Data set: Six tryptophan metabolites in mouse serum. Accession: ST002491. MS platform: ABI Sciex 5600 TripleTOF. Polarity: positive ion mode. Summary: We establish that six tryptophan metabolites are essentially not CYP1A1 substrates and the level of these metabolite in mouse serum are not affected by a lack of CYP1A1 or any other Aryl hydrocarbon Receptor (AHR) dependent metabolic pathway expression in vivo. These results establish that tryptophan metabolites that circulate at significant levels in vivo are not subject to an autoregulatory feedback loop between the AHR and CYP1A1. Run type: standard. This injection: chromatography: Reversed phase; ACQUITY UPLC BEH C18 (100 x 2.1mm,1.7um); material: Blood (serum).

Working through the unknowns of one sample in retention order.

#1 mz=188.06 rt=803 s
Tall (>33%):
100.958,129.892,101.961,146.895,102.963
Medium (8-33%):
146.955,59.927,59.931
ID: Reads as inorganic or metal-containing ion. Confidence 0.80.

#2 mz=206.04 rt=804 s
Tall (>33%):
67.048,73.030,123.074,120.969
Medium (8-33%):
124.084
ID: Reads as inorganic or metal-containing ion. A better scan would help confirm this. Confidence 0.78.

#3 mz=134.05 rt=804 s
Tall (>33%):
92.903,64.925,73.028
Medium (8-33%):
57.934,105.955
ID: Reads as inorganic or metal-containing ion. Confidence 0.80.

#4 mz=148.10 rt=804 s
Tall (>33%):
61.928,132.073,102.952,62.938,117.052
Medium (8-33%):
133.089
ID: Reads as inorganic or metal-containing ion. A better scan would help confirm this. Confidence 0.78.

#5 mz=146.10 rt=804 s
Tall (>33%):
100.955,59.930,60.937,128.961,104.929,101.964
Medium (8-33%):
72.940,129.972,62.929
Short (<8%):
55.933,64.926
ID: Reads as inorganic or metal-containing ion. Confidence 0.80.

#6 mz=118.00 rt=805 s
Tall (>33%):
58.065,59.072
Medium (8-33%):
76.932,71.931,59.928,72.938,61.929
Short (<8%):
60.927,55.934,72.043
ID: Reads as inorganic or metal-containing ion. A better scan would help confirm this. Confidence 0.78.

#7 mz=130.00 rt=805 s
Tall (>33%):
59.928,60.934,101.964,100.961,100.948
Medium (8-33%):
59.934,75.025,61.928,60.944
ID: Reads as inorganic or metal-containing ion. A better scan would help confirm this. Confidence 0.78.

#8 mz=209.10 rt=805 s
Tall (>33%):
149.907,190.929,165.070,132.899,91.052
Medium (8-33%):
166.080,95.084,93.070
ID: Reads as inorganic or metal-containing ion. A better scan would help confirm this. Confidence 0.78.

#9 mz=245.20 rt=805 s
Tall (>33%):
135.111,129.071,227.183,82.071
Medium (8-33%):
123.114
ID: Reads as inorganic or metal-containing ion. A better scan would help confirm this. Confidence 0.78.

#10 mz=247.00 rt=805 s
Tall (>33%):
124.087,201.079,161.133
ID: Reads as inorganic or metal-containing ion. A better scan would help confirm this. Confidence 0.78.

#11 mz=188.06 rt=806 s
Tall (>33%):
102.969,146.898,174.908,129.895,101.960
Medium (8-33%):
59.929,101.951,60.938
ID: Reads as inorganic or metal-containing ion. Confidence 0.80.

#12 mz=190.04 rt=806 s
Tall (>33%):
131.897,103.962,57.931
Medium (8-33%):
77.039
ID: Reads as inorganic or metal-containing ion. A better scan would help confirm this. Confidence 0.78.

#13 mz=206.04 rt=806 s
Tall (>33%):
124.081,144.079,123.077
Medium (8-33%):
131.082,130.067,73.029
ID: Reads as inorganic or metal-containing ion. A better scan would help confirm this. Confidence 0.78.

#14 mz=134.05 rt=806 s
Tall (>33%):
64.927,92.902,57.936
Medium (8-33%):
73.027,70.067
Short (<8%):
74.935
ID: Reads as inorganic or metal-containing ion. Confidence 0.80.

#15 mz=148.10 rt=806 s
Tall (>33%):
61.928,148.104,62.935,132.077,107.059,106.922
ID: Reads as inorganic or metal-containing ion. A better scan would help confirm this. Confidence 0.78.

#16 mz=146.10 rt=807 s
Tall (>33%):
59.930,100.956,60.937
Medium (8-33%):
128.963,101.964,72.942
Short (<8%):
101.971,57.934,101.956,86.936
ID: Reads as inorganic or metal-containing ion. Confidence 0.80.

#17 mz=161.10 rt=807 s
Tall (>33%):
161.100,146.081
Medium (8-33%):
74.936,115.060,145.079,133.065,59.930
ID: Unassigned.

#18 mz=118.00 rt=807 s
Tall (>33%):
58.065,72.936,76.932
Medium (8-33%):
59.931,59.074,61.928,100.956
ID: Reads as inorganic or metal-containing ion. A better scan would help confirm this. Confidence 0.78.

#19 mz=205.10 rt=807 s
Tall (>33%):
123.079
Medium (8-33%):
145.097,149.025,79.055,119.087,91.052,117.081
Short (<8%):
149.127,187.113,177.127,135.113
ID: Unknown.

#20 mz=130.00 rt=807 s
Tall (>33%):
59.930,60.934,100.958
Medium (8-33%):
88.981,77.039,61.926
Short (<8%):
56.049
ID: Reads as inorganic or metal-containing ion. Confidence 0.80.

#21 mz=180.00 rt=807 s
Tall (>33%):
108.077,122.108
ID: Reads as inorganic or metal-containing ion. A better scan would help confirm this. Confidence 0.78.

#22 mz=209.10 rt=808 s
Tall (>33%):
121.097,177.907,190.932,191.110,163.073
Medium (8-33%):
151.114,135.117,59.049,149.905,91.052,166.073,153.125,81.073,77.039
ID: Reads as inorganic or metal-containing ion. A better scan would help confirm this. Confidence 0.78.

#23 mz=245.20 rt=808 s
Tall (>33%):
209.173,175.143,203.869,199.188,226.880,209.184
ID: Reads as inorganic or metal-containing ion. A better scan would help confirm this. Confidence 0.78.

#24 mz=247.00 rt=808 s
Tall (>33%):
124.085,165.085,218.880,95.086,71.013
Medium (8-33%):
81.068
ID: Reads as inorganic or metal-containing ion. A better scan would help confirm this. Confidence 0.78.

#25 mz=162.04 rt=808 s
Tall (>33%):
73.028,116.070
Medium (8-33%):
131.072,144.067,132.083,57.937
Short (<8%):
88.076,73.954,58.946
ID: Unassigned.
